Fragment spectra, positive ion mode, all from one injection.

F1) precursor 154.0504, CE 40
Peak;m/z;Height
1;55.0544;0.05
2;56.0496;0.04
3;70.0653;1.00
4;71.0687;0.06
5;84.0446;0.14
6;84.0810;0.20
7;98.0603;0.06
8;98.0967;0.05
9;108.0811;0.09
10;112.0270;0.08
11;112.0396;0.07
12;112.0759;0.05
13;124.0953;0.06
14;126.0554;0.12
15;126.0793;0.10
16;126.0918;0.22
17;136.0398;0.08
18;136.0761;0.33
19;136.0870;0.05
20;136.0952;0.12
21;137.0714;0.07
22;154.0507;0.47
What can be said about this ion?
Losses from the precursor: CO to 126.0554. Fragments: 126.0554 C6H8NO2+, 84.0446 C4H6NO+, 70.0653 C4H8N+. Tentative composition C7H8NO3+. Estimated probability 0.74.

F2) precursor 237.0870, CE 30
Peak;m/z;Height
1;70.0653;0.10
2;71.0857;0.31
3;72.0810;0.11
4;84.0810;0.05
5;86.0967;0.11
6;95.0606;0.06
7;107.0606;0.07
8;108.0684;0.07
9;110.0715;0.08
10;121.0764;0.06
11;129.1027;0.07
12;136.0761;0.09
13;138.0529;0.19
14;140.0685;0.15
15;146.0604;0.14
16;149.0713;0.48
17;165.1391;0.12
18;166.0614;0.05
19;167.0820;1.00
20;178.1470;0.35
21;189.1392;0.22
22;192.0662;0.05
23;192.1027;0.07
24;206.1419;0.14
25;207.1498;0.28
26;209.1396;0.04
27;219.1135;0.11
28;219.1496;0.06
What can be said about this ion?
The ion is C11H13N2O4+. This scan alone may not settle the call.

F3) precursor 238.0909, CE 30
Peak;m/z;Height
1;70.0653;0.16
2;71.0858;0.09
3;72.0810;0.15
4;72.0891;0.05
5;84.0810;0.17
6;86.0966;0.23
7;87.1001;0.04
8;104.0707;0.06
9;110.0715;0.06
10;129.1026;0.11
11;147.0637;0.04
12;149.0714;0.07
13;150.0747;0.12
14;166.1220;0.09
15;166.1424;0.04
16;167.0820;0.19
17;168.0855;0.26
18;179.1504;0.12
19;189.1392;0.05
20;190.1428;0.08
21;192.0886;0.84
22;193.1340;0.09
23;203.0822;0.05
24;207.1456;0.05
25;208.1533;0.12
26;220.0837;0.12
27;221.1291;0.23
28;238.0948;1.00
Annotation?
Tentative composition C11H13N2O4+. What was isolated is the M+1 isotope of that ion.

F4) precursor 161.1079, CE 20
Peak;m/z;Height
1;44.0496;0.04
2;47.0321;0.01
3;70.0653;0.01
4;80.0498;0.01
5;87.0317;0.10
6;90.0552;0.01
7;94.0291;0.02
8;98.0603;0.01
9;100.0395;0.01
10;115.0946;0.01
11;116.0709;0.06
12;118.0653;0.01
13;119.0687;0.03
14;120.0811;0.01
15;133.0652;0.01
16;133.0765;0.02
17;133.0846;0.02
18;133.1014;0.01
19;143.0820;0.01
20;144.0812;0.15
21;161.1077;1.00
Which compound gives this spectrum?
Losses from the precursor: NH3 to 144.0812, C2H4 to 133.0765. Ion C10H13N2+, likely [M+H]+ of C10H12N2; structure open.

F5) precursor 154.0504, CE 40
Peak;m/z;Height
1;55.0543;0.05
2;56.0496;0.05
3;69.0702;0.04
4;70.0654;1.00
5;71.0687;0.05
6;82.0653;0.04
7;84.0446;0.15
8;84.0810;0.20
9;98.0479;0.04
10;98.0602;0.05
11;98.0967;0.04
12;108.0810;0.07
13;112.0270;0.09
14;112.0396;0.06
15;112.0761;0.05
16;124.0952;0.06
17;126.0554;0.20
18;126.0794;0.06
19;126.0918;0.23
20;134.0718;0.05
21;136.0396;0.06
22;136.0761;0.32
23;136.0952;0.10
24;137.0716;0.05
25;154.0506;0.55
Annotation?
Losses from the precursor: CO to 126.0554. Peaks explained: 136.0396 C7H6NO2+, 126.0554 C6H8NO2+, 112.0396 C5H6NO2+, 98.0602 C5H8NO+, 84.0446 C4H6NO+, 70.0654 C4H8N+. Ion C7H8NO3+, likely [M+H]+ of C7H7NO3; structure open. Estimated probability 0.72.

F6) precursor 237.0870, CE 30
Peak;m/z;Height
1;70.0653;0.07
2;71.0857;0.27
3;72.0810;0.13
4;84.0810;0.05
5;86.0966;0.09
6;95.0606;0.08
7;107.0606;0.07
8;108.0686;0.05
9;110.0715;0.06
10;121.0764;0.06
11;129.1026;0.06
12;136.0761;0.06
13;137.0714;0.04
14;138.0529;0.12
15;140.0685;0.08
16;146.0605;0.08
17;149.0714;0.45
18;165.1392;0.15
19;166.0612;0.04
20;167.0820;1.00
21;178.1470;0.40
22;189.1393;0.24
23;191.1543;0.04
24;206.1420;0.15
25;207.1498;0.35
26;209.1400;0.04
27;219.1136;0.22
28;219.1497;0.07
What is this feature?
The ion is C11H13N2O4+. This scan alone may not settle the call.

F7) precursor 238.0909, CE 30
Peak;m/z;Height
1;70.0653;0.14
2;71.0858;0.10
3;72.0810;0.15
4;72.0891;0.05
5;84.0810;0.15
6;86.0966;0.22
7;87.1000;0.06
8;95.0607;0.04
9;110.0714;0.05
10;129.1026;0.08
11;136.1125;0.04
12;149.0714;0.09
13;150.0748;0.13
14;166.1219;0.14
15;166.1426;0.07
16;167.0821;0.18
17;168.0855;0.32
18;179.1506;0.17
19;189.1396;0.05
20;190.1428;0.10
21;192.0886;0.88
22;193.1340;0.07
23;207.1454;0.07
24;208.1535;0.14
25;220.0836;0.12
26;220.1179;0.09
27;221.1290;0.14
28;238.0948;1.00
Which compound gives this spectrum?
Small ions: 86.0966 C5H12N+, 84.0810 C5H10N+, 72.0810 C4H10N+, 71.0858 C5H11+, 70.0653 C4H8N+. Commonly read as 86.0966 (leucine or isoleucine immonium), 84.0810 (lysine or pipecolate immonium), 70.0653 (proline immonium), though other structures fit. No confident formula. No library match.

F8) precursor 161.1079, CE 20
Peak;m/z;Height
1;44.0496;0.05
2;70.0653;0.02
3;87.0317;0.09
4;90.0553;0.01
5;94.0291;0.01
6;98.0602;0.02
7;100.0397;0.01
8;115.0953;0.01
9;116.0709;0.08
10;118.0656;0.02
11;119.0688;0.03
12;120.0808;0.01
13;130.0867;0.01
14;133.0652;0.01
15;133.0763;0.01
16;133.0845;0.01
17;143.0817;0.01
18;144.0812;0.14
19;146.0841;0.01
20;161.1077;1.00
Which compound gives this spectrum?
Losses from the precursor: NH3 to 144.0812, C2H4 to 133.0763. Ion C10H13N2+, likely [M+H]+ of C10H12N2; structure open.

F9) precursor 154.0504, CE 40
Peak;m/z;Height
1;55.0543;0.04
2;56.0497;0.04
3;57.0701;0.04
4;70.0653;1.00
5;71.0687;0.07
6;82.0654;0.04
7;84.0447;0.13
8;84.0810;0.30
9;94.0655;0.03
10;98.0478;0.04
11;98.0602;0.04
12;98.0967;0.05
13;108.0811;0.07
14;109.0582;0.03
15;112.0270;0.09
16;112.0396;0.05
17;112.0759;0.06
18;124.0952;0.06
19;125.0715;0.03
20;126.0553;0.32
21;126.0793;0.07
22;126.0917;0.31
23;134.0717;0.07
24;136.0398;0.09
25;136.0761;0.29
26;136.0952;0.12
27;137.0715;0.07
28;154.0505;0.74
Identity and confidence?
Losses from the precursor: CO to 126.0553. Fragments: 136.0398 C7H6NO2+, 126.0553 C6H8NO2+, 112.0396 C5H6NO2+, 84.0447 C4H6NO+, 70.0653 C4H8N+, 56.0497 C3H6N+. Ion C7H8NO3+, likely [M+H]+ of C7H7NO3; structure open. Estimated probability 0.72.

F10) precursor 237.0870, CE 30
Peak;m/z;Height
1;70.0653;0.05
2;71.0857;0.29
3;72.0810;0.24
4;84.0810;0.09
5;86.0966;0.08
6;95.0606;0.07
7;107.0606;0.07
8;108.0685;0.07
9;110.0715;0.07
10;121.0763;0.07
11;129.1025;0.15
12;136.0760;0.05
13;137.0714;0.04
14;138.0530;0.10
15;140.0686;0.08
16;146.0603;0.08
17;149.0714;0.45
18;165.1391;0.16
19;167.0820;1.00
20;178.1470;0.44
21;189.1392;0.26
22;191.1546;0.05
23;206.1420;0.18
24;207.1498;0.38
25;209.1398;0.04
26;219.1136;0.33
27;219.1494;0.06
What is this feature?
The ion is C11H13N2O4+. This scan alone may not settle the call.

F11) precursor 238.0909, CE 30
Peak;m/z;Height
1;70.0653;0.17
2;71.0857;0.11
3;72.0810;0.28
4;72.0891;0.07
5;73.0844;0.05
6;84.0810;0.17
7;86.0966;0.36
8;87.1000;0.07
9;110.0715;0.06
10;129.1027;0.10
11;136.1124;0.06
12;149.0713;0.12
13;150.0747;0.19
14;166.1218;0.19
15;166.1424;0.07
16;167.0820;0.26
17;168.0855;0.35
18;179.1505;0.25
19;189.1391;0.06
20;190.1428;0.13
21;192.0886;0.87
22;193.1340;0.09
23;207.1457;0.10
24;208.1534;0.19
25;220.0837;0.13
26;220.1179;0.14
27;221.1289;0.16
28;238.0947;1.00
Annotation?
Small ions: 86.0966 C5H12N+, 84.0810 C5H10N+, 72.0810 C4H10N+, 71.0857 C5H11+, 70.0653 C4H8N+. Commonly read as 86.0966 (leucine or isoleucine immonium), 84.0810 (lysine or pipecolate immonium), 70.0653 (proline immonium), though other structures fit. No confident formula. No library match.

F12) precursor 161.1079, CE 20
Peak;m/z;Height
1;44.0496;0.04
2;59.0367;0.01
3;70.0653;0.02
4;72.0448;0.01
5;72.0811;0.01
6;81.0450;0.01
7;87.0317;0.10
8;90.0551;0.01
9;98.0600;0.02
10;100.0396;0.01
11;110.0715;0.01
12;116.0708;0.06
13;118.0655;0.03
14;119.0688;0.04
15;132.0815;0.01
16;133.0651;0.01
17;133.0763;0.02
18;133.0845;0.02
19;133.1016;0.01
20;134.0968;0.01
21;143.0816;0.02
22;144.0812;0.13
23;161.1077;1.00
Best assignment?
Losses from the precursor: NH3 to 144.0812, HCN to 134.0968, C2H4 to 133.0763. Assigned ions: 144.0812 C10H10N+, 134.0968 C9H12N+, 133.0763 C8H9N2+, 118.0655 C8H8N+, 70.0653 C4H8N+, 44.0496 C2H6N+. Ion C10H13N2+, likely [M+H]+ of C10H12N2; structure open.

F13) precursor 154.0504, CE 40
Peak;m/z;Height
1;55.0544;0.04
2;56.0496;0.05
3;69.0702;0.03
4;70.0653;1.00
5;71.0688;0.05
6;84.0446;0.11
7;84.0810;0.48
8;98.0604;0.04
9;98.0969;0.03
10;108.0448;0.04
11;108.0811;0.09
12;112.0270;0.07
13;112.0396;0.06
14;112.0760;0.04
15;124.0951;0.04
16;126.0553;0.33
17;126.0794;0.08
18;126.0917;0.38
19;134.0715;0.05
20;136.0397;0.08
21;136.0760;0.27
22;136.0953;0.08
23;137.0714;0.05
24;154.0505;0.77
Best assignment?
Losses from the precursor: CO to 126.0553. Ion C7H8NO3+, likely [M+H]+ of C7H7NO3; structure open. Estimated probability 0.72.

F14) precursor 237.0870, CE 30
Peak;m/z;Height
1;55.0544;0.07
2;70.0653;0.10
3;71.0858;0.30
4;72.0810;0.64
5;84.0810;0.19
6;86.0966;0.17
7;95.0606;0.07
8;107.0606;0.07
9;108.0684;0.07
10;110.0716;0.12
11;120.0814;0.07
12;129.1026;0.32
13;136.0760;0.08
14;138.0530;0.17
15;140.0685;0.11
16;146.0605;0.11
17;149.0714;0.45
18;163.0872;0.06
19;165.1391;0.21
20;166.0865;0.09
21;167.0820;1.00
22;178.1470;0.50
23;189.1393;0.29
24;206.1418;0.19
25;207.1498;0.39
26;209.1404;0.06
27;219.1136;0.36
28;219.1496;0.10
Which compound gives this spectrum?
The ion is C11H13N2O4+. This scan alone may not settle the call.

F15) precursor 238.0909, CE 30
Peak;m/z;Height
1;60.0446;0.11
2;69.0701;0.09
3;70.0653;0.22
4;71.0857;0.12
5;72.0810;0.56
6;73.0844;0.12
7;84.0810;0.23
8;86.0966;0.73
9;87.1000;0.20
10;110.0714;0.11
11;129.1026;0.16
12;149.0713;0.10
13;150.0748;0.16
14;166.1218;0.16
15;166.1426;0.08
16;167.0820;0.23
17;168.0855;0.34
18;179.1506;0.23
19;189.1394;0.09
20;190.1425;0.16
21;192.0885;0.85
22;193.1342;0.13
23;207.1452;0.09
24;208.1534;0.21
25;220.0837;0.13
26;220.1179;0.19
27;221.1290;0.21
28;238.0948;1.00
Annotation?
Small ions: 86.0966 C5H12N+, 84.0810 C5H10N+, 72.0810 C4H10N+, 71.0857 C5H11+, 70.0653 C4H8N+. Commonly read as 86.0966 (leucine or isoleucine immonium), 84.0810 (lysine or pipecolate immonium), 70.0653 (proline immonium), though other structures fit. No confident formula. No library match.

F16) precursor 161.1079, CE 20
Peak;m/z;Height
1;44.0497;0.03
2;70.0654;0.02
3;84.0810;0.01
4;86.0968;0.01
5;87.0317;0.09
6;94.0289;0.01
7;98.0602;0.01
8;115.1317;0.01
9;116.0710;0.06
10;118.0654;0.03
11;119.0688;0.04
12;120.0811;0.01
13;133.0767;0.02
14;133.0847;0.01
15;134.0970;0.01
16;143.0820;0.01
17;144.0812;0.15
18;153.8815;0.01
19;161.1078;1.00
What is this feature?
Losses from the precursor: NH3 to 144.0812, C2H4 to 133.0767. Ion C10H13N2+, likely [M+H]+ of C10H12N2; structure open. Estimated probability 0.84.
Possible structures for C10H12N2 [M+H]+ (probability): Anatabine, C1=CCC(c2cccnc2)NC1, p=18%; Tryptamine, NCCc1c[nH]c2ccccc12, p=8%; 3,12-diazatricyclo[7.2.1.02,7]dodeca-2(7),3,5-triene, c1cnc2c(c1)CC1CCC2N1, p=6%; 4-methyl-4,5-dihydro-1H-1,3-benzodiazepine, CC1Cc2ccccc2NC=N1, p=4%; something else, p=64%

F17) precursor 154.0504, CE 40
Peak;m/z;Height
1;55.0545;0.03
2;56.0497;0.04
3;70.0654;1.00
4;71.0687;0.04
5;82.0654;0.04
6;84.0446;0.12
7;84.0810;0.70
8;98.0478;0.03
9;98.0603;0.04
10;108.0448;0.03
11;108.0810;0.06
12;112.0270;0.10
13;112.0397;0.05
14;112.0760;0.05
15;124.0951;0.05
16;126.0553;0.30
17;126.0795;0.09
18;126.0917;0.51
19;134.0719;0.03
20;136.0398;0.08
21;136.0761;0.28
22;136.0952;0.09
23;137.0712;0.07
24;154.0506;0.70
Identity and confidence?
Losses from the precursor: CO to 126.0553. Ion C7H8NO3+, likely [M+H]+ of C7H7NO3; structure open.

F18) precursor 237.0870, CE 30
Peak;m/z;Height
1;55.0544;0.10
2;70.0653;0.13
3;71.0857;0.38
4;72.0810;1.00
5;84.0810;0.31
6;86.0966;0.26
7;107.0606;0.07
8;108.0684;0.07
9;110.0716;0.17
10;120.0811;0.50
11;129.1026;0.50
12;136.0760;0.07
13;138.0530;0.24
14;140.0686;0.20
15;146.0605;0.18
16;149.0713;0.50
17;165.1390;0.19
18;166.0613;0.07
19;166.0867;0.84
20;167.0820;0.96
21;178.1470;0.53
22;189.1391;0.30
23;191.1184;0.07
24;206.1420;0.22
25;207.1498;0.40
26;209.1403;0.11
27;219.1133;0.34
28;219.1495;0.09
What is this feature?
The ion is C11H13N2O4+. This scan alone may not settle the call.

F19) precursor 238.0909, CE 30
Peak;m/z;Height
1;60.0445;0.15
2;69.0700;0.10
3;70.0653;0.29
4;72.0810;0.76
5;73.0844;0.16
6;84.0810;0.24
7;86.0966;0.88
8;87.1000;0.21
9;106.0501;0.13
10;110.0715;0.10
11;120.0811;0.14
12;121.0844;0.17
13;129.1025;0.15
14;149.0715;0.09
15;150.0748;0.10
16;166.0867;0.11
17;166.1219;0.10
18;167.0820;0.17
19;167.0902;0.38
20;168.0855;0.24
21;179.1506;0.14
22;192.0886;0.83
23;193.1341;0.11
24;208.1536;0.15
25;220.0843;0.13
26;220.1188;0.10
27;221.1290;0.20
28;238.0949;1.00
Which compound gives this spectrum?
Small ions: 86.0966 C5H12N+, 84.0810 C5H10N+, 72.0810 C4H10N+, 70.0653 C4H8N+, 60.0445 C2H6NO+. Commonly read as 86.0966 (leucine or isoleucine immonium), 84.0810 (lysine or pipecolate immonium), 70.0653 (proline immonium), though other structures fit. No confident formula. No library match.

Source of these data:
Source: Bacteroides uniformis
MS platform: Thermo Orbitrap Exploris 480
Medium: tryptic soy broth
Strain: strain E2
Material: culture supernatant
Run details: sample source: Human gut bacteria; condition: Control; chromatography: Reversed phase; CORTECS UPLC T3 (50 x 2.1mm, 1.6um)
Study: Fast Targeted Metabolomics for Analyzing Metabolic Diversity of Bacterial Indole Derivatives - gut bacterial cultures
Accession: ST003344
